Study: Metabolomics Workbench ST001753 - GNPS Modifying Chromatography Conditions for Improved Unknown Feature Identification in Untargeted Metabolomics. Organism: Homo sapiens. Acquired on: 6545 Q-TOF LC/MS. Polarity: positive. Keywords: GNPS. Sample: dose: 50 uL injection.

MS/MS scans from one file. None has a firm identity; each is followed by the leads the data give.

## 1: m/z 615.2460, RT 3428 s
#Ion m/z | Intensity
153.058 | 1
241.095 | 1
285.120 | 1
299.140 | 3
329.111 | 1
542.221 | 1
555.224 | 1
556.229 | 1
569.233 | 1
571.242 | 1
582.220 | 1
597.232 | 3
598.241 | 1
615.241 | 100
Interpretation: Best ion formula, uncertain: C33H35N4O8+.

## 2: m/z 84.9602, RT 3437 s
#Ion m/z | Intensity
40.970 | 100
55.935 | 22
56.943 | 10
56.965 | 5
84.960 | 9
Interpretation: Reads as inorganic or metal-containing ion.

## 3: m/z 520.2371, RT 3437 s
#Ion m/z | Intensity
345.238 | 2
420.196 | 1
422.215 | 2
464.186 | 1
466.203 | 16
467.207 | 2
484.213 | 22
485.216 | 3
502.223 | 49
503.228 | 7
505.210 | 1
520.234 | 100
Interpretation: Precursor loses H2O to 502.223, 2 H2O to 484.213, 3 H2O to 466.203.

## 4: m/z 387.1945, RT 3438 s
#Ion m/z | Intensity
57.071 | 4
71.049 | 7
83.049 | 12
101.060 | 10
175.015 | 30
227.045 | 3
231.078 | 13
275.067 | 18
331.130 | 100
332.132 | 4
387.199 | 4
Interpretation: Best ion formula, uncertain: C21H27N2O5+.

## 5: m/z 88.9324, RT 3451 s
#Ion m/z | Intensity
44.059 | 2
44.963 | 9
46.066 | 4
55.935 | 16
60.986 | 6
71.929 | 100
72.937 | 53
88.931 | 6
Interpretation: Reads as inorganic or metal-containing ion.

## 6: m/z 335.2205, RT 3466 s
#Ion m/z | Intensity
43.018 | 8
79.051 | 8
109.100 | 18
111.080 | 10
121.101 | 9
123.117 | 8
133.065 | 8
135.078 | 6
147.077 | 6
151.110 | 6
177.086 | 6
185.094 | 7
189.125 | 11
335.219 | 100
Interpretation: Best ion formula, uncertain: C18H32NaO4+.
Peaks: 43.018 C2H3O+; 111.080 C7H11O+; 121.101 C9H13+; 123.117 C9H15+; 133.065 C9H9O+; 135.078 C7H12NaO+; 147.077 C8H12NaO+ (C10H20O3 lost); 151.110 C8H16NaO+ (C10H16O3 lost); 189.125 C11H18NaO+ (C7H14O3 lost); 335.219 C18H32NaO4+ precursor

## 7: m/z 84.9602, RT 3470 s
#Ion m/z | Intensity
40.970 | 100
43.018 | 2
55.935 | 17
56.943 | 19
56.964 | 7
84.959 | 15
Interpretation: Reads as inorganic or metal-containing ion.

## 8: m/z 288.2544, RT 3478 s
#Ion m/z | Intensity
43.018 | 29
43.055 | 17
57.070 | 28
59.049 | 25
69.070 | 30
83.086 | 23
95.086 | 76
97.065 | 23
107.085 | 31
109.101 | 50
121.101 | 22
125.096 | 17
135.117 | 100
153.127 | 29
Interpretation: C16H34NO3+; most likely C16H30O3 as [M+NH4]+. No structure assigned.
Ranked candidates for C16H30O3 [M+NH4]+: 7-(2-hydroxyethoxy)-2,4,7,9-tetramethyldec-5-yn-4-ol, CC(C)CC(C)(O)C#CC(C)(CC(C)C)OCCO 18%; something else 82%
Peaks: 43.018 C2H3O+; 43.055 C3H7+; 57.070 C4H9+; 59.049 C3H7O+; 69.070 C5H9+; 83.086 C6H11+; 95.086 C7H11+ (C9H23NO3 lost); 97.065 C6H9O+ (C10H25NO2 lost); 107.085 C8H11+ (C8H23NO3 lost); 109.101 C8H13+ (C8H21NO3 lost); 121.101 C9H13+ (C7H21NO3 lost); 125.096 C8H13O+ (C8H21NO2 lost); 135.117 C10H15+ (C6H19NO3 lost); 153.127 C10H17O+ (C6H17NO2 lost)

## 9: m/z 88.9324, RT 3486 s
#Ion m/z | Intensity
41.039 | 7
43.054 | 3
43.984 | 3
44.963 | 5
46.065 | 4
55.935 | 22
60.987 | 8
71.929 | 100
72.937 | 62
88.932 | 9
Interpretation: Reads as inorganic or metal-containing ion.

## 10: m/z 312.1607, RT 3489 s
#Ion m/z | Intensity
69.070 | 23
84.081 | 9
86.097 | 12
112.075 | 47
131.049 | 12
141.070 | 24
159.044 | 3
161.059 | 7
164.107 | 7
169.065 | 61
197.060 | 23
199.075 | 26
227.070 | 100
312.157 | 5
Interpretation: Likely Piperettine, O=C(C=CC=CC=Cc1ccc2c(c1)OCO2)N1CCCCC1 (C19H21NO3, [M+H]+).
Ranked candidates for C19H21NO3 [M+H]+: Piperettine, O=C(C=CC=CC=Cc1ccc2c(c1)OCO2)N1CCCCC1 72%; something else 28%
Peaks: 69.070 C5H9+; 84.081 C5H10N+ tetrahydropyridinium (piperidine type); 86.097 C5H12N+ (*N1CCCCC1); 112.075 C6H10NO+ (*C(=O)N1CCCCC1); 131.049 C9H7O+ (C10H15NO2 lost); 141.070 C11H9+ (C8H13NO3 lost); 161.059 C10H9O2+ (C9H13NO lost); 164.107 C10H14NO+ (*C=CC=CC(=O)N1CCCCC1); 169.065 C12H9O+ (C7H13NO2 lost); 197.060 C13H9O2+ (C6H13NO lost); 199.075 C13H11O2+ (*C=CC=CC=Cc1ccc2c(c1)OCO2); 227.070 C14H11O3+ (*C(=O)C=CC=CC=Cc1ccc2c(c1)OCO2); 312.157 C19H22NO3+ precursor

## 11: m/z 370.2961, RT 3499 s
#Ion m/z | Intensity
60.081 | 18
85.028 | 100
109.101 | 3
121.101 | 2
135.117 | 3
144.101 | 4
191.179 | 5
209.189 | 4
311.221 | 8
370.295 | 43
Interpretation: C21H40NO4+; most likely C21H40NO4 as [M]+. No structure assigned.
Peaks: 60.081 C3H10N+; 85.028 C4H5O2+; 144.101 C7H14NO2+; 191.179 C14H23+ (C7H17NO4 lost); 209.189 C14H25O+ (C7H15NO3 lost); 311.221 C18H31O4+ (C3H9N lost); 370.295 C21H40NO4+ precursor

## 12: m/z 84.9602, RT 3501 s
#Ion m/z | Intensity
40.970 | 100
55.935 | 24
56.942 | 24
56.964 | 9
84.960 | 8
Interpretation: Reads as inorganic or metal-containing ion.

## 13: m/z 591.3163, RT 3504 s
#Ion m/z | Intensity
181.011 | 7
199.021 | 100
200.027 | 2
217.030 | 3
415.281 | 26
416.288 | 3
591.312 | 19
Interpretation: Tentatively chenodeoxycholoyl-24-O-(beta-glucuronate), CC(CCC(=O)OC1OC(C(=O)O)C(O)C(O)C1O)C1CCC2C3C(O)CC4CC(O)CCC4(C)C3CCC12C or a related isomer (C30H48O10, [M+Na]+).
Ranked candidates for C30H48O10 [M+Na]+: chenodeoxycholoyl-24-O-(beta-glucuronate), CC(CCC(=O)OC1OC(C(=O)O)C(O)C(O)C1O)C1CCC2C3C(O)CC4CC(O)CCC4(C)C3CCC12C 24%; CC(CCC(=O)O)C1CCC2C3C(O)CC4CC(OC5OC(C(=O)O)C(O)C(O)C5O)CCC4(C)C3CCC12C 7%; hyodeoxycholoyl-24-O-(beta-glucuronate), CC(CCC(=O)OC1OC(C(=O)O)C(O)C(O)C1O)C1CCC2C3CC(O)C4CC(O)CCC4(C)C3CCC12C 6%; hyodeoxycholate 6-O-(beta-glucuronate), CC(CCC(=O)O)C1CCC2C3CC(OC4OC(C(=O)O)C(O)C(O)C4O)C4CC(O)CCC4(C)C3CCC12C 5%; something else 58%
Peaks: 181.011 C6H6NaO5+; 199.021 C6H8NaO6+; 415.281 C24H40NaO4+ (C6H8O6 lost); 591.312 C30H48NaO10+ precursor

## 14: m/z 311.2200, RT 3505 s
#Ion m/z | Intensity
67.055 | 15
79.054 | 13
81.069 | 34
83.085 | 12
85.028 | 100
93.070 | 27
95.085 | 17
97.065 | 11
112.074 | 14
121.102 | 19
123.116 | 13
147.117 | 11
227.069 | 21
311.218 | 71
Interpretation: Fragments with one fitting formula: 147.117 C11H15+, 123.116 C9H15+, 95.085 C7H11+, 93.070 C7H9+, 85.028 C4H5O2+, 83.085 C6H11+, 81.069 C6H9+, 79.054 C6H7+.

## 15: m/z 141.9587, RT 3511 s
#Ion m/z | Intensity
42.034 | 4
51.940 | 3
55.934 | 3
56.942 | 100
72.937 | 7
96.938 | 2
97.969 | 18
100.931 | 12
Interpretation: Reads as inorganic or metal-containing ion.

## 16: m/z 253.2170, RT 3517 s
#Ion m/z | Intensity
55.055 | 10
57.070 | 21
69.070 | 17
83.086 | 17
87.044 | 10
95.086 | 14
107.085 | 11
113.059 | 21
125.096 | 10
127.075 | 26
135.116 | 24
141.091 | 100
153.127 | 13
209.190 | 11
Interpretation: C16H29O2+; most likely C16H28O2 as [M+H]+. No structure assigned.
Peaks: 55.055 C4H7+ (C12H22O2 lost); 57.070 C4H9+ (C12H20O2 lost); 69.070 C5H9+ (C11H20O2 lost); 83.086 C6H11+ (C10H18O2 lost); 87.044 C4H7O2+ (C12H22 lost); 95.086 C7H11+ (C9H18O2 lost); 107.085 C8H11+ (C8H18O2 lost); 113.059 C6H9O2+ (C10H20 lost); 125.096 C8H13O+ (C8H16O lost); 127.075 C7H11O2+ (C9H18 lost); 135.116 C10H15+ (C6H14O2 lost); 141.091 C8H13O2+ (C8H16 lost); 153.127 C10H17O+ (C6H12O lost); 209.190 C14H25O+ (C2H4O lost)

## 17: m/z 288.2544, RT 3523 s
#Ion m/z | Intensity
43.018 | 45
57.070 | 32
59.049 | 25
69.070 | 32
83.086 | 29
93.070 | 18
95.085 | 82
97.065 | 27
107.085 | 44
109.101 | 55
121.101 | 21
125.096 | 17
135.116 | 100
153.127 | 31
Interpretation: C16H34NO3+; most likely C16H30O3 as [M+NH4]+. No structure assigned.
Ranked candidates for C16H30O3 [M+NH4]+: 7-(2-hydroxyethoxy)-2,4,7,9-tetramethyldec-5-yn-4-ol, CC(C)CC(C)(O)C#CC(C)(CC(C)C)OCCO 18%; something else 82%
Peaks: 43.018 C2H3O+; 57.070 C4H9+; 59.049 C3H7O+; 69.070 C5H9+; 83.086 C6H11+; 93.070 C7H9+ (C9H25NO3 lost); 95.085 C7H11+ (C9H23NO3 lost); 97.065 C6H9O+ (C10H25NO2 lost); 107.085 C8H11+ (C8H23NO3 lost); 109.101 C8H13+ (C8H21NO3 lost); 121.101 C9H13+ (C7H21NO3 lost); 125.096 C8H13O+ (C8H21NO2 lost); 135.116 C10H15+ (C6H19NO3 lost); 153.127 C10H17O+ (C6H17NO2 lost)

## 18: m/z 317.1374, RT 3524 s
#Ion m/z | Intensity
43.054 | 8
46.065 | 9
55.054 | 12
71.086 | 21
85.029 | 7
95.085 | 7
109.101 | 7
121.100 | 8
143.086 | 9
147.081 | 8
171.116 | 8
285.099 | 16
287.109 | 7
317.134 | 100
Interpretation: Fragments with one fitting formula: 171.116 C13H15+, 143.086 C11H11+, 109.101 C8H13+, 95.085 C7H11+, 85.029 C4H5O2+, 55.054 C4H7+, 46.065 C2H8N+, 43.054 C3H7+.

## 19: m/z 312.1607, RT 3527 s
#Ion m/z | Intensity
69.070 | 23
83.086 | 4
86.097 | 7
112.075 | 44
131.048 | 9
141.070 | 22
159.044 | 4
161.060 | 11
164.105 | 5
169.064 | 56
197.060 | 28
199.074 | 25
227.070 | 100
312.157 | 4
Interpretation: Likely Piperettine, O=C(C=CC=CC=Cc1ccc2c(c1)OCO2)N1CCCCC1 (C19H21NO3, [M+H]+). Likely class: Benzodioxoles.
Ranked candidates for C19H21NO3 [M+H]+: Piperettine, O=C(C=CC=CC=Cc1ccc2c(c1)OCO2)N1CCCCC1 71%; something else 29%
Peaks: 69.070 C5H9+; 86.097 C5H12N+ (*N1CCCCC1); 112.075 C6H10NO+ (*C(=O)N1CCCCC1); 131.048 C9H7O+ (C10H15NO2 lost); 141.070 C11H9+ (C8H13NO3 lost); 159.044 C10H7O2+ (C9H15NO lost); 161.060 C10H9O2+ (C9H13NO lost); 169.064 C12H9O+ (C7H13NO2 lost); 197.060 C13H9O2+ (C6H13NO lost); 227.070 C14H11O3+ (*C(=O)C=CC=CC=Cc1ccc2c(c1)OCO2); 312.157 C19H22NO3+ precursor

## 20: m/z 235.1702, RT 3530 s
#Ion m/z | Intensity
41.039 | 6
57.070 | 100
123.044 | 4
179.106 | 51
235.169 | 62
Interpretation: Likely 3,5-Ditert-butyl-4-hydroxybenzaldehyde, CC(C)(C)c1cc(C=O)cc(C(C)(C)C)c1O (C15H22O2, [M+H]+).
Ranked candidates for C15H22O2 [M+H]+: 3,5-Ditert-butyl-4-hydroxybenzaldehyde, CC(C)(C)c1cc(C=O)cc(C(C)(C)C)c1O 88%; 3,5-Di-tert-butylsalicylaldehyde, CC(C)(C)c1cc(C=O)c(O)c(C(C)(C)C)c1 6%; something else 6%
Peaks: 41.039 C3H5+ (C12H18O2 lost); 57.070 C4H9+ (*C(C)(C)C); 179.106 C11H15O2+ (*c1cc(C=O)cc(C(C)(C)C)c1O); 235.169 C15H23O2+ precursor

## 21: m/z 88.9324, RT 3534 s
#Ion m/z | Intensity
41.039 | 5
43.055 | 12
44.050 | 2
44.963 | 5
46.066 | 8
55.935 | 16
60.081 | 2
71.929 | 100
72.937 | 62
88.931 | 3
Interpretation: Reads as inorganic or metal-containing ion.

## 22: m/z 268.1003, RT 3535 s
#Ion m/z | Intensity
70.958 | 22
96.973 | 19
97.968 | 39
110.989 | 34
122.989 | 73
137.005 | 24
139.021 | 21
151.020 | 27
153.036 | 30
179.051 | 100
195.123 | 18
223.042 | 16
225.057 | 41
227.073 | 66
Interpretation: Probably not a sample metabolite as such: iron adduct ion, FeC12H22NO2+.

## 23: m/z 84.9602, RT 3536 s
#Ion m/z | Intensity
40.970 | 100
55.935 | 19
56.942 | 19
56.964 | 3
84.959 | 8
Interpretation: Reads as inorganic or metal-containing ion.

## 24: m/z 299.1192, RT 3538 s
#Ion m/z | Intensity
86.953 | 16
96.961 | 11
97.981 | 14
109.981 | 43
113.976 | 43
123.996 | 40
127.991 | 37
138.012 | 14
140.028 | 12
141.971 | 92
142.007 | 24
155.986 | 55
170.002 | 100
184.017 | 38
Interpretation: Probably not a sample metabolite as such: iron adduct ion, FeC13H25NO3+.

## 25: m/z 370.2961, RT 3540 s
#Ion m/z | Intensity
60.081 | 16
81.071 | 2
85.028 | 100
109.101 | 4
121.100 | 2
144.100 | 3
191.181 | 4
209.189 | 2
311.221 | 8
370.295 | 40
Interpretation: C21H40NO4+; most likely C21H40NO4 as [M]+. No structure assigned. Likely class: Fatty Acyls.
Peaks: 60.081 C3H10N+; 85.028 C4H5O2+; 109.101 C8H13+; 311.221 C18H31O4+ (C3H9N lost); 370.295 C21H40NO4+ precursor

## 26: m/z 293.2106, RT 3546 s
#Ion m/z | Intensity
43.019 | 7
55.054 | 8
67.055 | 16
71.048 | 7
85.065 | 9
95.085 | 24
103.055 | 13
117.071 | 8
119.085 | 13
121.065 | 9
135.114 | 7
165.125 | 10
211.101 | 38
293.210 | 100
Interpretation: Fragments with one fitting formula: 121.065 C8H9O+, 85.065 C5H9O+, 67.055 C5H7+, 55.054 C4H7+.

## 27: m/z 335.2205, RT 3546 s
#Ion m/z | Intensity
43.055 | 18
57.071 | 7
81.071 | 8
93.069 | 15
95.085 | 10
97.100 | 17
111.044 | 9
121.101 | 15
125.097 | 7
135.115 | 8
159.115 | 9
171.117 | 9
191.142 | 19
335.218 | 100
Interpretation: Best ion formula, uncertain: C18H32NaO4+.
Peaks: 43.055 C3H7+; 57.071 C4H9+; 81.071 C6H9+; 93.069 C7H9+; 95.085 C7H11+; 111.044 C6H7O2+; 121.101 C9H13+; 125.097 C8H13O+; 171.117 C13H15+ (C5H17NaO4 lost); 191.142 C13H19O+ (C5H13NaO3 lost); 335.218 C18H32NaO4+ precursor

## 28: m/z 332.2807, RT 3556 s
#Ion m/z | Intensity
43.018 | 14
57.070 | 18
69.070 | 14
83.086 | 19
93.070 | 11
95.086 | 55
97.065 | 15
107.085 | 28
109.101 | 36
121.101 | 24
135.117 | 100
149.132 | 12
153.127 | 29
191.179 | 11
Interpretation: C18H38NO4+; most likely C18H34O4 as [M+NH4]+. No structure assigned.
Ranked candidates for C18H34O4 [M+NH4]+: CC(C)CC(C)(C#CC(C)(CC(C)C)OCCO)OCCO 29%; something else 71%
Peaks: 43.018 C2H3O+; 57.070 C4H9+; 69.070 C5H9+; 83.086 C6H11+; 93.070 C7H9+; 95.086 C7H11+; 97.065 C6H9O+; 107.085 C8H11+; 109.101 C8H13+; 121.101 C9H13+; 135.117 C10H15+ (C8H23NO4 lost); 149.132 C11H17+ (C7H21NO4 lost); 153.127 C10H17O+ (C8H21NO3 lost)

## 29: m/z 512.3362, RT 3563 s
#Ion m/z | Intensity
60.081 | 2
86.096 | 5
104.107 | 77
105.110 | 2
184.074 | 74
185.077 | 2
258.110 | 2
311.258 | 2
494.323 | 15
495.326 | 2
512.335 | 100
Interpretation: A weak lead: LPC 16:0;O, C24H50NO8P, [M+H]+.
Peaks: 86.096 C5H12N+; 104.107 C5H14NO+; 184.074 C5H15NO4P+; 494.323 C24H49NO7P+ (H2O lost); 512.335 C24H51NO8P+ precursor
